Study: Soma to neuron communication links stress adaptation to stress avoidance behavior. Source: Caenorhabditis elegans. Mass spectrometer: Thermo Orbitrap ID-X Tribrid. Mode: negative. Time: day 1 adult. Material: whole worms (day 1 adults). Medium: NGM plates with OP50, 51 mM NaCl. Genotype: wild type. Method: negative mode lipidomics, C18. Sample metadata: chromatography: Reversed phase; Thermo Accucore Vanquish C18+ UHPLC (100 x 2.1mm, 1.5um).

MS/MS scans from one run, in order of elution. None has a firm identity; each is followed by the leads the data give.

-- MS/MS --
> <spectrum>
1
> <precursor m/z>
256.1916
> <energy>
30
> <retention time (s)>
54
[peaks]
58.030 / 0.691 (C2H4NO- (C12H22O2 lost))
70.880 / 0.252
138.909 / 0.236
140.108 / 0.934 (C8H14NO- (C6H12O2 lost))
198.151 / 1.000
Result: Composition C14H26NO3-; not identified further. This scan alone may not settle the call. Confidence 0.90. The spectrum may be mixed.

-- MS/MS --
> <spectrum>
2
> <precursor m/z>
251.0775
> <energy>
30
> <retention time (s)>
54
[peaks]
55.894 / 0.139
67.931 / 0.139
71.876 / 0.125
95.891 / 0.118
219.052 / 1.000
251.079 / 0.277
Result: Losses from the precursor: CH4O to 219.052. Tentative formulas, best first: C10H19O3S2- 0.14. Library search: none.

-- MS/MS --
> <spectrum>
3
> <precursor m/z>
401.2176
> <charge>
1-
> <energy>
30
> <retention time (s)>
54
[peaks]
53.992 / 0.144
56.624 / 0.173
59.014 / 1.000 (C2H3O2-)
60.368 / 0.188
84.182 / 0.175
117.745 / 0.164
Result: Composition C20H33O8-; not identified further. This scan alone may not settle the call. Confidence 0.98. The spectrum may be mixed.

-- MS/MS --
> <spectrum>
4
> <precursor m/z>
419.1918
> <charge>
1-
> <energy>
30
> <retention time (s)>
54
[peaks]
59.014 / 1.000 (C2H3O2-)
86.050 / 0.232
87.009 / 0.310 (C3H3O3-)
91.967 / 0.248
166.198 / 0.255
304.854 / 0.320
371.859 / 0.238
Result: Tentative composition C19H31O10-. Confidence 0.63. The spectrum may be mixed.

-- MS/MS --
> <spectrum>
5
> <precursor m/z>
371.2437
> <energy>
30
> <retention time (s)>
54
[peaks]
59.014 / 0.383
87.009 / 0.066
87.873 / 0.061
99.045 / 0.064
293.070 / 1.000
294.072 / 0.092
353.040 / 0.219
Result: Tentative composition C20H35O6-. This ion alone may not settle the call. Some main peaks are unassigned, so the spectrum may be mixed. The spectrum may be mixed.

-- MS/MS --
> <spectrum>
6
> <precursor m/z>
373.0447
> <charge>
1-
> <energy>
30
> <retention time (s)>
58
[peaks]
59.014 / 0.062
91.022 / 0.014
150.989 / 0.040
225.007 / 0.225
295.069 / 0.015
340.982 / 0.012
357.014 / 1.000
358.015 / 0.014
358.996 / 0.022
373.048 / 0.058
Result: Tentative formulas, best first: C15H18ClN2O3S2- 0.23; C12H13N4O8S- 0.18. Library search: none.

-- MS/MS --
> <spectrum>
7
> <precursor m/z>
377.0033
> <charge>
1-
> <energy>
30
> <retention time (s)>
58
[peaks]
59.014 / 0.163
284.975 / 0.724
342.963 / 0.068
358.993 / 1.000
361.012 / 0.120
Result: Losses from the precursor: H2O to 358.993. No formula scored well. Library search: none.

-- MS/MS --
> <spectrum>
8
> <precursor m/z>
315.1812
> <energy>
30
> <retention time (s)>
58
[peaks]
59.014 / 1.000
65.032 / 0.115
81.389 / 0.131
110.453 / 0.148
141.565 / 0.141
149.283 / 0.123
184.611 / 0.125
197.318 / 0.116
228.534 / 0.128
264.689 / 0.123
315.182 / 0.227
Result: Composition C16H27O6-; not identified further. This scan alone may not settle the call. The spectrum may be mixed.

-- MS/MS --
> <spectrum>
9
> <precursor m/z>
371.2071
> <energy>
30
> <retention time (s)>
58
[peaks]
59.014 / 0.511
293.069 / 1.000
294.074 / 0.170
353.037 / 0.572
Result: Tentative composition C19H31O7-. This scan alone may not settle the call. Some main peaks are unassigned, so the spectrum may be mixed. The spectrum may be mixed.

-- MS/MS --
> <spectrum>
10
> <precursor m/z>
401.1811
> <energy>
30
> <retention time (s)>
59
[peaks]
57.972 / 0.177
59.014 / 1.000 (C2H3O2-)
72.082 / 0.162
87.009 / 0.255 (C3H3O3-)
208.879 / 0.184
215.918 / 0.146
319.812 / 0.163
360.652 / 0.157
Result: Tentative composition C19H29O9-. Confidence 0.65. The spectrum may be mixed.

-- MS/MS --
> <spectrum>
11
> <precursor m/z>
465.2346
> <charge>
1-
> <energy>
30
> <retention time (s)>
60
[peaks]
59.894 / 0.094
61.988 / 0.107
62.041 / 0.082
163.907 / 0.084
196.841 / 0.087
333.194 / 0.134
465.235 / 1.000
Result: Tentative composition C21H37O11-. This ion alone may not settle the call.

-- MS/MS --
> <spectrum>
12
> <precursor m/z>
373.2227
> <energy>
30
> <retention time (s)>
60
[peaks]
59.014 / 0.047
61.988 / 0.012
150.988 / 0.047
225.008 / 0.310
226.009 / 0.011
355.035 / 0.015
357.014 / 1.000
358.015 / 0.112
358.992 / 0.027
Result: Tentative composition C19H33O7-. This ion alone may not settle the call. Some main peaks are unassigned, so the spectrum may be mixed. The spectrum may be mixed.

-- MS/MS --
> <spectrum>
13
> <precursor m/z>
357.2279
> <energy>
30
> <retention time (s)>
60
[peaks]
59.014 / 1.000 (C2H3O2-)
87.009 / 0.479 (C3H3O3-)
143.072 / 0.335 (C7H11O3-)
Result: Tentative composition C19H33O6-. Confidence 0.64. The spectrum may be mixed.

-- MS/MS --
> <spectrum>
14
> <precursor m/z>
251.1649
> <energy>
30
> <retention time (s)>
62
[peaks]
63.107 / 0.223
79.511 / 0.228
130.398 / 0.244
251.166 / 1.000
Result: Tentative composition C15H23O3-. This ion alone may not settle the call.

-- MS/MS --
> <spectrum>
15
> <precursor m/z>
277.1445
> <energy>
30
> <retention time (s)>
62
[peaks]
59.014 / 1.000 (C2H3O2-)
89.058 / 0.470
205.161 / 0.721
217.108 / 0.639
233.155 / 0.883 (C15H21O2- (CO2 lost))
Result: Composition C16H21O4-; not identified further. This scan alone may not settle the call. Confidence 0.94. The spectrum may be mixed.
